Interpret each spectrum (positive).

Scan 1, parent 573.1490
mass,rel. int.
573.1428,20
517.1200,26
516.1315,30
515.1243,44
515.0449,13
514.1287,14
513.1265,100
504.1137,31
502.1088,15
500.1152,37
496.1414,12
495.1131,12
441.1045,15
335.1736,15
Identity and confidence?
Neutral losses: C2H4O2 to 513.1265, C5H8O4 to 441.1045. No confident formula. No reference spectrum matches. RT 383 s.

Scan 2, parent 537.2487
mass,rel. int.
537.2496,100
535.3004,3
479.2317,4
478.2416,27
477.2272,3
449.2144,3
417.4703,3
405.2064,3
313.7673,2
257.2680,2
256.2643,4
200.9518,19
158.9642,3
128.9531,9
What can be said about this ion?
Neutral losses: C2H4O2 to 477.2272, C5H8O4 to 405.2064. No confident formula. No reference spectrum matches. RT 405 s.

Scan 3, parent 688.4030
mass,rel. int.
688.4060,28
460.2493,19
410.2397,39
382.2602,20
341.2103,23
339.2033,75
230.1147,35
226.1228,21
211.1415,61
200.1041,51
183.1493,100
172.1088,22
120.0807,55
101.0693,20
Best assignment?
Low-mass fragments fit 120.0807 C8H10N+. Often a marker: 120.0807 (phenylalanine immonium); isomers are possible. No confident formula. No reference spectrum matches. RT 176 s.

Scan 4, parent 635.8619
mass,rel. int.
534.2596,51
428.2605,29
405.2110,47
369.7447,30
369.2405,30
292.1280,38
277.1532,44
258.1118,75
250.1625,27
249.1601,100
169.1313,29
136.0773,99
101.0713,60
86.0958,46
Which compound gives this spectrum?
Low-mass fragments fit 101.0713 C4H9N2O+, 86.0958 C5H12N+. Often a marker: 86.0958 (leucine or isoleucine immonium); isomers are possible. No confident formula. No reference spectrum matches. RT 151 s.

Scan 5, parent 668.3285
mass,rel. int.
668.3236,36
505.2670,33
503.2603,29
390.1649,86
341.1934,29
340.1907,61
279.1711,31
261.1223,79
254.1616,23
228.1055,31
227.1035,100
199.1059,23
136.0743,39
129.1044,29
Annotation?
Ion formula probably C34H46N5O9+. Estimated probability 0.58. RT 177 s.
Ranked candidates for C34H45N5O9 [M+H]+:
- CC(C)CC(NC(=O)C(CCC(=O)O)NC(=O)C1CCCN1C(=O)C(N)Cc1ccc(O)cc1)C(=O)NC(Cc1ccccc1)C(=O)O: 32%
- something else: 68%
Peak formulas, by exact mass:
- m/z 668.3236 precursor
- m/z 390.1649 C19H24N3O6+
- m/z 340.1907 C21H26NO3+
- m/z 279.1711 C15H23N2O3+
- m/z 254.1616 C11H20N5O2+
- m/z 227.1035 C10H15N2O4+
- m/z 199.1059 C7H13N5O2+•
- m/z 136.0743 C6H8N4+•

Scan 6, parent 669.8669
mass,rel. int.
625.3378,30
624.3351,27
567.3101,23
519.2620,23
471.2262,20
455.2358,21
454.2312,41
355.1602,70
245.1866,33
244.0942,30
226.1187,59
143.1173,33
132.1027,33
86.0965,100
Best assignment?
Low-mass fragments fit 132.1027 C6H14NO2+, 86.0965 C5H12N+. Often a marker: 86.0965 (leucine or isoleucine immonium); isomers are possible. No confident formula. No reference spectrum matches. RT 181 s.

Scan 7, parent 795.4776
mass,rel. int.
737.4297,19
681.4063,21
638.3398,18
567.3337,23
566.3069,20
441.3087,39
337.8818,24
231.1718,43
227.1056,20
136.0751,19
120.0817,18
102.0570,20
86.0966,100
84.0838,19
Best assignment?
Low-mass fragments fit 120.0817 C8H10N+, 86.0966 C5H12N+. Often a marker: 120.0817 (phenylalanine immonium), 86.0966 (leucine or isoleucine immonium); isomers are possible. No confident formula. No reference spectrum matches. RT 201 s.

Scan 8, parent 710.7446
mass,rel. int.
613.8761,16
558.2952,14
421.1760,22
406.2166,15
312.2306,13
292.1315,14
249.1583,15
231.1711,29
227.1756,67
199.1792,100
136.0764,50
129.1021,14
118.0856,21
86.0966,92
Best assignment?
Low-mass fragments fit 136.0764 C8H10NO+, 118.0856 C5H12NO2+, 86.0966 C5H12N+. Often a marker: 136.0764 (tyrosine immonium), 86.0966 (leucine or isoleucine immonium); isomers are possible. No confident formula. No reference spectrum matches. RT 215 s.

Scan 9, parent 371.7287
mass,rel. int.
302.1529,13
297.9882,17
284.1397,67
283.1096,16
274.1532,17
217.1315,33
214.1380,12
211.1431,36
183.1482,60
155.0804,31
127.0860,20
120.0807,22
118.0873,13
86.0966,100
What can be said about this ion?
Low-mass fragments fit 120.0807 C8H10N+, 86.0966 C5H12N+. Often a marker: 120.0807 (phenylalanine immonium), 86.0966 (leucine or isoleucine immonium); isomers are possible. No confident formula. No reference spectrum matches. RT 200 s.

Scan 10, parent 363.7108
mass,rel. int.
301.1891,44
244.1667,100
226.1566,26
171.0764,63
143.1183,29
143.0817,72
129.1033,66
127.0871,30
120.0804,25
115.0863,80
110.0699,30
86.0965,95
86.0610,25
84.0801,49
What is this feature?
Low-mass fragments fit 143.1183 C7H15N2O+, 127.0871 C6H11N2O+, 120.0804 C8H10N+, 115.0863 C5H11N2O+, 86.0965 C5H12N+, 86.0610 C4H8NO+, 84.0801 C5H10N+. Often a marker: 120.0804 (phenylalanine immonium), 86.0965 (leucine or isoleucine immonium), 84.0801 (lysine or pipecolate immonium); isomers are possible. No confident formula. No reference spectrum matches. RT 137 s.

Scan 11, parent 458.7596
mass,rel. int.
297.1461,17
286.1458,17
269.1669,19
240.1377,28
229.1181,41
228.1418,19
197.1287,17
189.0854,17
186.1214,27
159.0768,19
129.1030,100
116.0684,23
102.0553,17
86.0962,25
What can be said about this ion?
Low-mass fragments fit 129.1030 C6H13N2O+, 102.0553 C4H8NO2+, 86.0962 C5H12N+. Often a marker: 86.0962 (leucine or isoleucine immonium); isomers are possible. No confident formula. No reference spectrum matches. RT 133 s.

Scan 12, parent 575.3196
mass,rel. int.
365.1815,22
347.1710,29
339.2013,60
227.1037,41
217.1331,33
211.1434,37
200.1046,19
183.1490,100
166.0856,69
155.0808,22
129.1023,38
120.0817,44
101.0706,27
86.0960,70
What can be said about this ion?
Ion formula probably C26H44N6NaO7+. Another ion of the same compound would help confirm this. Estimated probability 0.57. RT 155 s.
Peak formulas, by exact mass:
- m/z 217.1331 C13H17N2O+
- m/z 211.1434 C11H19N2O2+
- m/z 200.1046 C11H15NNaO+
- m/z 183.1490 C10H19N2O+
- m/z 166.0856 C9H12NO2+
- m/z 155.0808 C7H11N2O2+
- m/z 129.1023 C6H13N2O+
- m/z 120.0817 C8H10N+
- m/z 101.0706 C4H9N2O+
- m/z 86.0960 C5H12N+

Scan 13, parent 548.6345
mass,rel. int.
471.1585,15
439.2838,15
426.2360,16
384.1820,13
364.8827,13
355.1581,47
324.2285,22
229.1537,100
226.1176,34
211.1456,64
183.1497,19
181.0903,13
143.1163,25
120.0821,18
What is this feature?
No confident formula. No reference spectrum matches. RT 185 s.

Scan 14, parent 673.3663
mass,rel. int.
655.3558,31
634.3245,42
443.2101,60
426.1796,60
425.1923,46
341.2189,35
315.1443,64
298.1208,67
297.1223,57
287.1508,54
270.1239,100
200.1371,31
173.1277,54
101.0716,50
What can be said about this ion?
C32H49N8O8+; most likely C32H48N8O8 as [M+H]+. No structure assigned. Class: Polypeptides. This scan alone may not settle the call. Estimated probability 0.83. RT 167 s.
Ranked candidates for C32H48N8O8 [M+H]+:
- CC(C)CC(NC(=O)C(NC(=O)C(CCC(N)=O)NC(=O)C(Cc1c[nH]c2ccccc12)NC(=O)C(N)CCC(N)=O)C(C)C)C(=O)O (in silico): 10%
- something else: 90%
Peak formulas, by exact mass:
- m/z 655.3558 C32H47N8O7+ loss of H2O
- m/z 443.2101 C17H29N7O7+•
- m/z 287.1508 C15H19N4O2+
- m/z 270.1239 C15H16N3O2+
- m/z 173.1277 C8H17N2O2+
- m/z 101.0716 C4H9N2O+

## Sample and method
Source given for the study: multiple bacteria species
Mass spectrometer: maXis
Strain: Peptoniphilus sp. BV3AC2
Method: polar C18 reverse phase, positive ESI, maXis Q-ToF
Extract: methanol
Material: bacterial culture
Medium: fecal culture medium with bile salts
Time: 72 h anaerobic incubation
Data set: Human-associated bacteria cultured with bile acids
